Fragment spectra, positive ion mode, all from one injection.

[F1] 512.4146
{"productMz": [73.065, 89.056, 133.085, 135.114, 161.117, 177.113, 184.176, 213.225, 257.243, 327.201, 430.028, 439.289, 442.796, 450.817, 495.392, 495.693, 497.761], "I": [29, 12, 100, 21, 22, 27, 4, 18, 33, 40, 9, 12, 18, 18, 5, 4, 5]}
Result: C26H58NO8+; most likely C26H54O8 as [M+NH4]+. No structure assigned. Retention time: 58 s.

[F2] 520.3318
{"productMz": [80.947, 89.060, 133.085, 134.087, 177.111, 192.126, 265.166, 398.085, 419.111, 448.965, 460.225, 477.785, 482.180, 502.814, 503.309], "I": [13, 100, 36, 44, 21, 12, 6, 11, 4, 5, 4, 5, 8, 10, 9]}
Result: [M+NH4]+ of C22H46O12, probably undecaethylene glycol, OCCOCCOCCOCCOCCOCCOCCOCCOCCOCCOCCO. Likely class: Organooxygen compounds. A better scan would help confirm this. Retention time: 58 s.
Peaks: 177.111 = C8H17O4+ (*CCOCCOCCOCCO); 133.085 = C6H13O3+ (*CCOCCOCCO); 89.060 = C4H9O2+ (*CCOCCO)
Chance of each structure for C22H46O12 [M+NH4]+: undecaethylene glycol, OCCOCCOCCOCCOCCOCCOCCOCCOCCOCCOCCO: 0.77; CCOC(O)COCCOCCOCCOCCOCCOCCOCCOCCOCCO: 0.03; something else: 0.20

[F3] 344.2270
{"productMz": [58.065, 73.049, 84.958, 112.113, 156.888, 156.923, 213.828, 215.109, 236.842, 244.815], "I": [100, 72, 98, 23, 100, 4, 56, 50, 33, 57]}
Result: By mass alone: 112.113 C7H14N+, 58.065 C3H8N+. Formula: undetermined. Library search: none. Retention time: 56 s.

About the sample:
MS platform: 6545 Q-TOF LC/MS
Run type: blank
Method: Agilent 6545 Q-TOF LC/MS
Project: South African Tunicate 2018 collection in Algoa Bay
